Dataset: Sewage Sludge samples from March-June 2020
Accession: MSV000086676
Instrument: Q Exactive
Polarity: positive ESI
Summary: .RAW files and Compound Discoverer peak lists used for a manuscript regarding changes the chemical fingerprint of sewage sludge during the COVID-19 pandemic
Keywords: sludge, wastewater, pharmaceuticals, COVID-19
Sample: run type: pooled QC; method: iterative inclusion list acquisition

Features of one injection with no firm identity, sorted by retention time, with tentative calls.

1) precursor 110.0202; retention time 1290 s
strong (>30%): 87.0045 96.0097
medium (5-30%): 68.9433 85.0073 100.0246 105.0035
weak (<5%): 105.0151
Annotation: Likely magnesium adduct ion: MgC2H4N3O+. Confidence 0.92.

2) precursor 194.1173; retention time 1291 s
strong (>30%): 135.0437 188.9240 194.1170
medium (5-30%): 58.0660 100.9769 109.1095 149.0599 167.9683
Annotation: [M]+ of C11H16NO2; best candidate, uncertain: (4-carboxyphenyl)methyl-trimethylazanium, C[N+](C)(C)Cc1ccc(C(=O)O)cc1. Confidence 0.64.
Peak formulas, by exact mass: 194.1170 C11H16NO2+ (precursor) | 149.0599 C9H9O2+ (loss of C2H7N) | 135.0437 C8H7O2+ (loss of C3H9N) | 58.0660 C3H8N+
Chance of each structure for C11H16NO2 [M]+: (4-carboxyphenyl)methyl-trimethylazanium, C[N+](C)(C)Cc1ccc(C(=O)O)cc1, p=0.64 | (3-carboxyphenyl)methyl-trimethylazanium, C[N+](C)(C)Cc1cccc(C(=O)O)c1, p=0.03 | other, p=0.33

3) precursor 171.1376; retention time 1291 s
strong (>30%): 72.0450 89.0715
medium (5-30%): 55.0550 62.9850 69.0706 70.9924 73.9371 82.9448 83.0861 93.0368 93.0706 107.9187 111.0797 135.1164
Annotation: The ion is C10H19O2+. A better scan would help confirm this.

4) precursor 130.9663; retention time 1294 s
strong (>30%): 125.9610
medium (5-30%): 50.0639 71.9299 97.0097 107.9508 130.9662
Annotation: Likely inorganic or metal-containing ion. Confidence 0.80.

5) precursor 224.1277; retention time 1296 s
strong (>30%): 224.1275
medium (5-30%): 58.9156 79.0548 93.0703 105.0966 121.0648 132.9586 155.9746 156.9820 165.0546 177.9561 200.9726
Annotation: Ion formula probably C12H18NO3+.

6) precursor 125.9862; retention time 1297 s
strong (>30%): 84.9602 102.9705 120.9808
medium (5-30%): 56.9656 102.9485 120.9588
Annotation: Likely inorganic or metal-containing ion. Confidence 0.80.

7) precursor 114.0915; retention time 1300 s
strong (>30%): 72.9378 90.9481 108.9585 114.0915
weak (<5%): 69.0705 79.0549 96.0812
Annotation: Ion formula probably C6H12NO+. Some main peaks are unassigned, so the spectrum may be mixed.

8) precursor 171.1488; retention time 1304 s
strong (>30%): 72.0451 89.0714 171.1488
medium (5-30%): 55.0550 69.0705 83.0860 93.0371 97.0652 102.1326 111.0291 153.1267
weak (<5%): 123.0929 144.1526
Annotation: [M+H]+ of C9H18N2O; best candidate, uncertain: 3-Cyclohexyl-1,1-dimethylurea, CN(C)C(=O)NC1CCCCC1. Confidence 0.59.
Peak formulas, by exact mass: 171.1488 C9H19N2O+ (precursor) | 123.0929 C7H11N2+ (loss of C2H8O) | 97.0652 C6H9O+ (loss of C3H10N2) | 89.0714 C3H9N2O+ (loss of C6H10) | 83.0860 C6H11+ (loss of C3H8N2O) | 72.0451 C3H6NO+ (loss of C6H13N) | 69.0705 C5H9+ | 55.0550 C4H7+
Chance of each structure for C9H18N2O [M+H]+: 3-Cyclohexyl-1,1-dimethylurea, CN(C)C(=O)NC1CCCCC1, p=0.59 | other, p=0.41

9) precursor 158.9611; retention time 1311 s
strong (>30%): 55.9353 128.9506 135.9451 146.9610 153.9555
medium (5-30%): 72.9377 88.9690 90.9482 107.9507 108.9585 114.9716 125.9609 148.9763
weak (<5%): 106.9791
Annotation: Likely inorganic or metal-containing ion. Confidence 0.80.

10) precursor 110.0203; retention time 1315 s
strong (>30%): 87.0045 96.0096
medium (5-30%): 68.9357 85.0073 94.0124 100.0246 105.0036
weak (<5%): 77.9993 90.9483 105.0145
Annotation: Likely magnesium adduct ion: MgC2H4N3O+. Confidence 0.92.

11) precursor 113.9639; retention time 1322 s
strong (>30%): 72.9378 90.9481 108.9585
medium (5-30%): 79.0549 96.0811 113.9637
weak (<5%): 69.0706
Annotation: Likely iron adduct ion: FeC2H4NO+. Confidence 0.97.

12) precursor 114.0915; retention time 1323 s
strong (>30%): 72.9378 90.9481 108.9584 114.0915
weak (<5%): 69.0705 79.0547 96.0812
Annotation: Ion formula probably C6H12NO+. Some main peaks are unassigned, so the spectrum may be mixed.

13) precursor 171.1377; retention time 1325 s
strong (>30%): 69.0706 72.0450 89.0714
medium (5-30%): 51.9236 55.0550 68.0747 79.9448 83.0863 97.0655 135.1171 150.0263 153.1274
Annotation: Likely formula C10H18O2 ([M+H]+, ion C10H19O2+).

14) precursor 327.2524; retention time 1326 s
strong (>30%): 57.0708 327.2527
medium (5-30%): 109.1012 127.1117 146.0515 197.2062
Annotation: Ion formula probably C19H35O4+.
Peak formulas, by exact mass: 327.2527 C19H35O4+ (precursor) | 127.1117 C8H15O+ | 109.1012 C8H13+ | 57.0708 C4H9+

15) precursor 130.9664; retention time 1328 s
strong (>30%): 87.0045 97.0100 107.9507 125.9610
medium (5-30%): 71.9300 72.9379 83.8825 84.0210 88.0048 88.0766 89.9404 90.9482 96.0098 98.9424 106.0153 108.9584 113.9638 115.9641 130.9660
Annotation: Likely iron adduct ion: FeC2H5NO2+. Confidence 0.97.

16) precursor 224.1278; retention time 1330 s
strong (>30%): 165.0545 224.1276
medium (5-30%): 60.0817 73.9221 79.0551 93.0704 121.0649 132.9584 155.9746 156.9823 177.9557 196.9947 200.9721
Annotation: Ion formula probably C12H18NO3+.

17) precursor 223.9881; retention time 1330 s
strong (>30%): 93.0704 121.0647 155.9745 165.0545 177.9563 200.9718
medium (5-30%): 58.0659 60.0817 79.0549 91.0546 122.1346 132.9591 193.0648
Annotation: Likely inorganic or metal-containing ion. A better scan would help confirm this. Confidence 0.78.

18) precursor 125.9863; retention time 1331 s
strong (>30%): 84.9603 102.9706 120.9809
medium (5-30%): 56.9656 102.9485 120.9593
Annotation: Likely inorganic or metal-containing ion. Confidence 0.80.

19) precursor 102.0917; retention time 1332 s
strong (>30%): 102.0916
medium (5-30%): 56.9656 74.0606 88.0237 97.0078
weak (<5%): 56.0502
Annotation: The ion is C5H12NO+.

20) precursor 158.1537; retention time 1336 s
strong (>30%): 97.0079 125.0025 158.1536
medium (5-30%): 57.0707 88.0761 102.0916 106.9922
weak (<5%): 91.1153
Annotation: Ion formula probably C9H20NO+. Some main peaks are unassigned, so the spectrum may be mixed.

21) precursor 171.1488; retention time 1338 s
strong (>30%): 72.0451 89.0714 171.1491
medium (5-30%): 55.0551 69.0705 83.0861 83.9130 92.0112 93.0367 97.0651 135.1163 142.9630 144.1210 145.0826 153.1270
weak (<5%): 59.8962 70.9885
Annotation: [M+H]+ of C9H18N2O; best candidate, uncertain: 3-Cyclohexyl-1,1-dimethylurea, CN(C)C(=O)NC1CCCCC1. Confidence 0.59.
Peak formulas, by exact mass: 171.1491 C9H19N2O+ (precursor) | 97.0651 C6H9O+ (loss of C3H10N2) | 89.0714 C3H9N2O+ (loss of C6H10) | 83.0861 C6H11+ (loss of C3H8N2O) | 72.0451 C3H6NO+ (loss of C6H13N) | 69.0705 C5H9+ | 55.0551 C4H7+
Chance of each structure for C9H18N2O [M+H]+: 3-Cyclohexyl-1,1-dimethylurea, CN(C)C(=O)NC1CCCCC1, p=0.59 | other, p=0.41

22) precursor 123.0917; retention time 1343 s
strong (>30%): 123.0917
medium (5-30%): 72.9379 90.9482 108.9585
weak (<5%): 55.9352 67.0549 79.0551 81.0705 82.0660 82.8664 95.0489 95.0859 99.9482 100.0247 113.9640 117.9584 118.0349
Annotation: Ion formula probably C7H11N2+. The call may need more than this one scan.
